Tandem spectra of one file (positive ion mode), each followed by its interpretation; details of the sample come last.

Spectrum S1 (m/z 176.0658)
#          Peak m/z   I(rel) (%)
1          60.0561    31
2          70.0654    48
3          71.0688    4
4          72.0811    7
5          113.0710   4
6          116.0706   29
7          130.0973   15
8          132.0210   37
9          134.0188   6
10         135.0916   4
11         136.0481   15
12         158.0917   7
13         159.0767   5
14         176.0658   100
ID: Ion formula probably C5H10N3O4+. This spectrum alone may not be enough to confirm it. Eluted at 0.3 min.
Possible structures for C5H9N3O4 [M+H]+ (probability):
- Guanidinosuccinate, N=C(N)NC(CC(=O)O)C(=O)O: 31%
- something else: 69%
Peak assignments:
- 176.0658 C5H10N3O4+ (precursor)
- 72.0811 C4H10N+
- 70.0654 C4H8N+

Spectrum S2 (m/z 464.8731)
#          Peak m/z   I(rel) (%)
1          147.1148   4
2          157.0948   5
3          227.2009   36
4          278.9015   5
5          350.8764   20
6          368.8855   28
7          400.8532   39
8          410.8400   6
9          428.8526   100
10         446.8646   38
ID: Reads as inorganic or metal-containing ion. Eluted at 0.2 min.

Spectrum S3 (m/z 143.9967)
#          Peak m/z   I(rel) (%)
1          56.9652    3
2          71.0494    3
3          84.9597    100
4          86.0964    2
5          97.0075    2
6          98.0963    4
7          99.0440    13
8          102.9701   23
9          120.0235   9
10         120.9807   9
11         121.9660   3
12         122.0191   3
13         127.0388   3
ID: Reads as inorganic or metal-containing ion. This scan alone may not settle the call. Eluted at 0.2 min.

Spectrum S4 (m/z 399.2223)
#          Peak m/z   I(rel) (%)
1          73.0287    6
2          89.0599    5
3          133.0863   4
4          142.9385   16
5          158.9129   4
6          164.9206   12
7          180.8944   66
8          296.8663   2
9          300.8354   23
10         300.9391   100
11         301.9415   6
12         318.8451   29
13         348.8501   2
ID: Ion formula C17H35O10+; adduct and structure open. This scan alone may not settle the call. Some main peaks are unassigned, so the spectrum may be mixed. Eluted at 0.2 min.

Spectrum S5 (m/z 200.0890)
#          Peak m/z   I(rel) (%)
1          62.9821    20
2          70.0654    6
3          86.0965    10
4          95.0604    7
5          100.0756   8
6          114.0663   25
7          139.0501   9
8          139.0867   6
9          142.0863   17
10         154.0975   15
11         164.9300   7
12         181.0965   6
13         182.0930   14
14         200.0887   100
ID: Ion formula probably C7H15NNaO4+. Another ion of the same compound would help confirm this. Eluted at 0.3 min.

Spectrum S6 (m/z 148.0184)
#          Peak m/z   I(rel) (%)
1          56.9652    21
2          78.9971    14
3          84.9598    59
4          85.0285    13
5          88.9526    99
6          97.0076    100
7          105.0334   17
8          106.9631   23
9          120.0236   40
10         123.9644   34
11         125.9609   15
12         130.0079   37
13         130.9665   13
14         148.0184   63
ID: Neutral losses: H2O to 130.0079, CO to 120.0236. By mass alone: 85.0285 C4H5O2+. Eluted at 0.2 min.

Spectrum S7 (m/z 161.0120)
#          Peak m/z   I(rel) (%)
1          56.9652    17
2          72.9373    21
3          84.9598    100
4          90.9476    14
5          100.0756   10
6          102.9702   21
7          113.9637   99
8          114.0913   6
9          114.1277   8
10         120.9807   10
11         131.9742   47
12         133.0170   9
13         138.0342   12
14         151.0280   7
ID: Probably not a sample metabolite as such: calcium adduct ion, CaC4H9O4+. This scan alone may not settle the call. Eluted at 0.2 min.

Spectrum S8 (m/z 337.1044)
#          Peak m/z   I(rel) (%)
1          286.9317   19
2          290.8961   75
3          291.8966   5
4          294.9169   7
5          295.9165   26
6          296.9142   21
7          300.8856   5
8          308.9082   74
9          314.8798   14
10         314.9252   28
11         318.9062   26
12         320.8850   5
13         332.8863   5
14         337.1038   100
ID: Ion formula C18H18NaO5+; adduct and structure open. Another ion of the same compound would help confirm this. Some main peaks are unassigned, so the spectrum may be mixed. Eluted at 0.2 min.

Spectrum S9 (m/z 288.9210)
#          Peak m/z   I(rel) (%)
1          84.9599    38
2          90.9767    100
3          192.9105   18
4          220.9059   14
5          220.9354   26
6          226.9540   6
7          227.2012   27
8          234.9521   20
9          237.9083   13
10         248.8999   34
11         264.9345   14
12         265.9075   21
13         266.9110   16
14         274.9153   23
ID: Reads as inorganic or metal-containing ion. Eluted at 0.2 min.

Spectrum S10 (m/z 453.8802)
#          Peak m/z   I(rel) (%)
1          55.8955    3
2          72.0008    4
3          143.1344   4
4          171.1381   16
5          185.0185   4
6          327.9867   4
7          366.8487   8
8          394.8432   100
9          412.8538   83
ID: Reads as inorganic or metal-containing ion. Eluted at 0.2 min.

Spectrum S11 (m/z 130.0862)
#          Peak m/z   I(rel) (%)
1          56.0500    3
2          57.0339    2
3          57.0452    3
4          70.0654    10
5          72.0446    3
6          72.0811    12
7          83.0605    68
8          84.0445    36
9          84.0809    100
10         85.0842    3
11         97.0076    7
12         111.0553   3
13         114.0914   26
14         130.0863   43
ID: [M+H]+ of C6H11NO2; best candidate, uncertain: Pipecolic acid, O=C(O)C1CCCCN1. Likely class: Carboxylic acids and derivatives. Eluted at 0.3 min.
Possible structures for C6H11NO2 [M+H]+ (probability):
- Pipecolic acid, O=C(O)C1CCCCN1: 63%
- something else: 37%
Peak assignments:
- 130.0863 C6H12NO2+ (precursor)
- 84.0809 C5H10N+
- 84.0445 C4H6NO+
- 72.0811 C4H10N+
- 70.0654 C4H8N+

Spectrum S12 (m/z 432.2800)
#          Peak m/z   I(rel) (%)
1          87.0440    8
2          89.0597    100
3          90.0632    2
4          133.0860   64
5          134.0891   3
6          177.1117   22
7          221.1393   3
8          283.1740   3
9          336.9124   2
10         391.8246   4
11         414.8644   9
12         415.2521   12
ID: Likely Nonaethylene glycol, OCCOCCOCCOCCOCCOCCOCCOCCOCCO (C18H38O10, [M+NH4]+). Likely class: Organooxygen compounds. Eluted at 0.2 min.
Possible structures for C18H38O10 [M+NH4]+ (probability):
- Nonaethylene glycol, OCCOCCOCCOCCOCCOCCOCCOCCOCCO: 87%
- something else: 13%
Peak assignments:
- 415.2521 C18H39O10+
- 177.1117 C8H17O4+
- 89.0597 C4H9O2+
- 87.0440 C4H7O2+

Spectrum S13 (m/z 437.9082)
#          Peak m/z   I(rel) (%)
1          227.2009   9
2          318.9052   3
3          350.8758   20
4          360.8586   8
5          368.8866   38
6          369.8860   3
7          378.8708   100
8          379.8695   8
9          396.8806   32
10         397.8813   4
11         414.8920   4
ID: Reads as inorganic or metal-containing ion. Eluted at 0.2 min.

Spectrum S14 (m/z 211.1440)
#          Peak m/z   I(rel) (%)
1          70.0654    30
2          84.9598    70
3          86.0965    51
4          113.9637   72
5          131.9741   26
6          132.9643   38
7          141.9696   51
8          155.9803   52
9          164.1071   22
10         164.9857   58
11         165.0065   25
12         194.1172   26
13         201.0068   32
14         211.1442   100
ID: Ion formula probably C11H19N2O2+. Some main peaks are unassigned, so the spectrum may be mixed. Eluted at 0.2 min.

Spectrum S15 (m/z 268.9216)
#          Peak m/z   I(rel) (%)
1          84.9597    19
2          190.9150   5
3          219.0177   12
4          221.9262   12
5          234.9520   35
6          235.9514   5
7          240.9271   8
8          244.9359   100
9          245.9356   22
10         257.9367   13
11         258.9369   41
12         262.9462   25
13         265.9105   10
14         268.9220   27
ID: Reads as inorganic or metal-containing ion. Eluted at 0.2 min.

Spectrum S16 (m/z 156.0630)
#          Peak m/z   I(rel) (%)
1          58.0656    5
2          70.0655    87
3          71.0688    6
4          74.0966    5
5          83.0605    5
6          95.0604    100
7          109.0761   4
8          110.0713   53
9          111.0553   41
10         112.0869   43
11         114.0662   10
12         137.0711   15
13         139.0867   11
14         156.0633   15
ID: Ion formula C5H11NNaO3+; adduct and structure open. Another ion of the same compound would help confirm this. Eluted at 0.3 min.

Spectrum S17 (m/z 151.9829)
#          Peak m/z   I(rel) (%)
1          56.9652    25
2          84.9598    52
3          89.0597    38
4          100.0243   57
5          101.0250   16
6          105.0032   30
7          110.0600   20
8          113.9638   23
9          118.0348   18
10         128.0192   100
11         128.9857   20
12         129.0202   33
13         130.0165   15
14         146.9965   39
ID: Unknown. Eluted at 0.2 min.

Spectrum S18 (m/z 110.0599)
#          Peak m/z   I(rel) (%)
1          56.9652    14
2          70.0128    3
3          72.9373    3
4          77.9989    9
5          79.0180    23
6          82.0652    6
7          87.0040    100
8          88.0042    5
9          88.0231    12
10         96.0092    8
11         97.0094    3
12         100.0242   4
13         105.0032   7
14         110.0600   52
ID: Ion formula probably C6H8NO+. This scan alone may not settle the call. Some main peaks are unassigned, so the spectrum may be mixed. Eluted at 0.2 min.

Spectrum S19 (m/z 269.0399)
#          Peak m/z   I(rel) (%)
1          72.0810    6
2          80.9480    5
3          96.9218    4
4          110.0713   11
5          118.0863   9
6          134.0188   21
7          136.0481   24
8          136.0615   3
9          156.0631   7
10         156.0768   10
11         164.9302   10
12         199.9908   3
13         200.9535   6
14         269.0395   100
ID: No confident match or formula. Eluted at 0.3 min.

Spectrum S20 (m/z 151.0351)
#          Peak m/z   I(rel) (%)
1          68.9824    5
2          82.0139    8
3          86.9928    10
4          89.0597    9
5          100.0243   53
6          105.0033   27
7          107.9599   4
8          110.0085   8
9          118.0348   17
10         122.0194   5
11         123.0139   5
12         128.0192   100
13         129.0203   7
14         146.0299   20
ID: Probably not a sample metabolite as such: magnesium adduct ion, MgC5H7N2O2+. Eluted at 0.2 min.

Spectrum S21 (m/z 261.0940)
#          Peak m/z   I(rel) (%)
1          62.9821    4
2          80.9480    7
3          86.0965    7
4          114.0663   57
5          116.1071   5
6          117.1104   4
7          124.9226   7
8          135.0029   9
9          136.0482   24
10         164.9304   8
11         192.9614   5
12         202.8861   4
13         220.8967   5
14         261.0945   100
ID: By mass alone: 114.0663 C4H8N3O+, 86.0965 C5H12N+. Eluted at 0.3 min.

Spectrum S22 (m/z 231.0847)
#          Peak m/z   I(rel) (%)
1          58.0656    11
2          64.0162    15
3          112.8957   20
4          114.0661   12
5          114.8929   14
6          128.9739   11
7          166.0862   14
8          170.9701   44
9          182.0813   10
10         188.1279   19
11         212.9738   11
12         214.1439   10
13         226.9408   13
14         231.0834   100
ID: By mass alone: 114.0661 C4H8N3O+, 58.0656 C3H8N+. Eluted at 0.2 min.

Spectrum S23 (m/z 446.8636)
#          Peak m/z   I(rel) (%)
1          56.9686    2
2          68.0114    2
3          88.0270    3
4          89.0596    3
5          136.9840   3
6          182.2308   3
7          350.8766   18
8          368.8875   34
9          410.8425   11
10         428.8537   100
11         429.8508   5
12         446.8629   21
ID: Reads as inorganic or metal-containing ion. Eluted at 0.2 min.

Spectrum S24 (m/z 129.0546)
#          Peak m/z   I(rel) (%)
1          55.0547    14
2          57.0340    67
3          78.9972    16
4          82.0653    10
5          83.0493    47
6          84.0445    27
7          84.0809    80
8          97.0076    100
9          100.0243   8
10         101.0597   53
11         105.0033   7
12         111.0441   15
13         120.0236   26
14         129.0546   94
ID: Neutral losses: H2O to 111.0441, CO to 101.0597, CH2O2 to 83.0493, C2H2O3 to 55.0547. By mass alone: 111.0441 C6H7O2+, 101.0597 C5H9O2+, 84.0445 C4H6NO+, 83.0493 C5H7O+, 57.0340 C3H5O+, 55.0547 C4H7+. Eluted at 0.2 min.

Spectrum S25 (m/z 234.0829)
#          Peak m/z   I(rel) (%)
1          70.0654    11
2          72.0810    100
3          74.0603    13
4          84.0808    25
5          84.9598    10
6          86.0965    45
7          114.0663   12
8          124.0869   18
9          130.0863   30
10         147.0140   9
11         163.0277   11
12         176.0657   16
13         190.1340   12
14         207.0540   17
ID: Not annotated. Eluted at 0.3 min.

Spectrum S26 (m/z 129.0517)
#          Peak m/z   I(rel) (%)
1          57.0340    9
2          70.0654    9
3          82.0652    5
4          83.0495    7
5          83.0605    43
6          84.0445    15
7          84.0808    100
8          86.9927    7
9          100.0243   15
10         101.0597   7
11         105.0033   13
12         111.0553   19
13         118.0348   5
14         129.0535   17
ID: By mass alone: 84.0445 C4H6NO+, 83.0605 C4H7N2+. Eluted at 0.3 min.

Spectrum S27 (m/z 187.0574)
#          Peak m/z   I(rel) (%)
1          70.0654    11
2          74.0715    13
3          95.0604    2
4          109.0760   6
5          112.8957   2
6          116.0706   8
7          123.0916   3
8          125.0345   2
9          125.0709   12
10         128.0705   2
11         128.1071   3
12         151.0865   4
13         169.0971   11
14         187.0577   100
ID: By mass alone: 125.0345 C5H5N2O2+, 95.0604 C5H7N2+. Eluted at 0.3 min.

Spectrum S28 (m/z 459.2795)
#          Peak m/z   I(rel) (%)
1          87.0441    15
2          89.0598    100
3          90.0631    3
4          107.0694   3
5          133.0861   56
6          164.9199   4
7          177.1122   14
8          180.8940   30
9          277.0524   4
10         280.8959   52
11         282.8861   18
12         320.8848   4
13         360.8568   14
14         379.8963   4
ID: Likely decaethylene glycol, OCCOCCOCCOCCOCCOCCOCCOCCOCCOCCO (C20H42O11, [M+H]+). Likely class: Organooxygen compounds. This scan alone may not settle the call. Eluted at 0.2 min.
Possible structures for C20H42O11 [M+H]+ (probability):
- decaethylene glycol, OCCOCCOCCOCCOCCOCCOCCOCCOCCOCCO: 72%
- something else: 28%
Peak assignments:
- 177.1122 C8H17O4+
- 89.0598 C4H9O2+
- 87.0441 C4H7O2+

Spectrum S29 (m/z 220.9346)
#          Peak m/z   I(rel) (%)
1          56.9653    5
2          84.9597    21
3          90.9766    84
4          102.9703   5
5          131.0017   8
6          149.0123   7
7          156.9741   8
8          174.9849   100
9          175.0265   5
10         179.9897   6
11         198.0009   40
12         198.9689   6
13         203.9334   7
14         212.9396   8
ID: Reads as inorganic or metal-containing ion. Eluted at 0.2 min.

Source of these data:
Sample origin: Homo sapiens
Instrument: Q Exactive
Study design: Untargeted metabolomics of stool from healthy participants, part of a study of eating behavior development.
Method: C18 RP-UHPLC, Q Exactive, positive mode
Material: stool
Clinical group: healthy
Extract: ethanol-water (9:1)
Data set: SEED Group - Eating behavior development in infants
Tags: Metabolomics
